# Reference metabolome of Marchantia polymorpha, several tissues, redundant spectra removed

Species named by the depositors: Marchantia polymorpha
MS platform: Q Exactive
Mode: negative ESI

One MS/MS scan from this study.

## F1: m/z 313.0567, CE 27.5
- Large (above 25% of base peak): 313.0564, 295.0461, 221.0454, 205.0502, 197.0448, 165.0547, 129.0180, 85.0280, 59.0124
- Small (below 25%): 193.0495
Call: Best ion formula, uncertain: C13H13O9-.
